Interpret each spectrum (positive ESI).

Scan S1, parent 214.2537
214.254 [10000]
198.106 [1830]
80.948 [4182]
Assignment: Best ion formula, uncertain: C14H32N+. A better scan would help confirm this. Retention 843 s.

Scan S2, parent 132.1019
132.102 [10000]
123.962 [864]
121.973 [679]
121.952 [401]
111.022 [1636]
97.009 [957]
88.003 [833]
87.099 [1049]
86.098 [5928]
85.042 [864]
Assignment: Ion formula C6H14NO2+; adduct and structure open. A better scan would help confirm this. Retention 864 s.

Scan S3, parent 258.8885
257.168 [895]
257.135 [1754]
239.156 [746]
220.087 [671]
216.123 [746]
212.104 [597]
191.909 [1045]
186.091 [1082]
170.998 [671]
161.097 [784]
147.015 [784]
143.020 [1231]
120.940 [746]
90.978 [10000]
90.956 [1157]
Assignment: Reads as salt cluster ion (CH5O4Cl2Na3K+). A better scan would help confirm this. (p = 0.94). Retention 844 s.

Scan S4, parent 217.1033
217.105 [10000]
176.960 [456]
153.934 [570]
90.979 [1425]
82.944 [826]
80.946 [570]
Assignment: Reads as inorganic or metal-containing ion. A better scan would help confirm this. (p = 0.68). Retention 851 s.

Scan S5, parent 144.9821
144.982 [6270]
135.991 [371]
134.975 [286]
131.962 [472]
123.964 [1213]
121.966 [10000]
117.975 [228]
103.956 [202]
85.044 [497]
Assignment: Reads as inorganic or metal-containing ion. (p = 0.80). Retention 846 s.

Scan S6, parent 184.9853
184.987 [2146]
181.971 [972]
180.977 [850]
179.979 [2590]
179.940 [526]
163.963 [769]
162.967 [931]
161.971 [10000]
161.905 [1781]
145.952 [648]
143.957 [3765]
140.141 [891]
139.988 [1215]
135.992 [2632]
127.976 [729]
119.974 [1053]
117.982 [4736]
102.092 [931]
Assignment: Reads as inorganic or metal-containing ion. (p = 0.80). Retention 836 s.

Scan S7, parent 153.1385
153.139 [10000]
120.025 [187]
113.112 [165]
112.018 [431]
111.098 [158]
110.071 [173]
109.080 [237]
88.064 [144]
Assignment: Best ion formula, uncertain: C9H17N2+. A better scan would help confirm this. Retention 838 s.

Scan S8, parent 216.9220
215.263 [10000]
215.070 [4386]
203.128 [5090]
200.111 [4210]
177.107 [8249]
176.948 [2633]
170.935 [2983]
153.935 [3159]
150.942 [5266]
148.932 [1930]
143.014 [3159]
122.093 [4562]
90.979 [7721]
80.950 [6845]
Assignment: Reads as salt cluster ion (C2H2O4ClNa4+). A better scan would help confirm this. (p = 0.95). Retention 850 s.

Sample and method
Organism or sample type: Mus musculus
Instrument: maXis
Study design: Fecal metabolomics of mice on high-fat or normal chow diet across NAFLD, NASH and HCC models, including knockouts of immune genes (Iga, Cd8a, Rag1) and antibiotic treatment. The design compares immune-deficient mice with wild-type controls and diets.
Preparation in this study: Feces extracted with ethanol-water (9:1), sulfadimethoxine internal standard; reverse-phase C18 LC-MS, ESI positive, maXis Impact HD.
Antibiotics: none
Material: feces
Extract: ethanol-water (9:1)
Genotype: Iga knockout
Strain: C57Bl/6
Method: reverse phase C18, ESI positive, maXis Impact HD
Treatment: high-fat diet
Time: 6 months
Health: T1d, NASH driven HCC, no IgA
Study: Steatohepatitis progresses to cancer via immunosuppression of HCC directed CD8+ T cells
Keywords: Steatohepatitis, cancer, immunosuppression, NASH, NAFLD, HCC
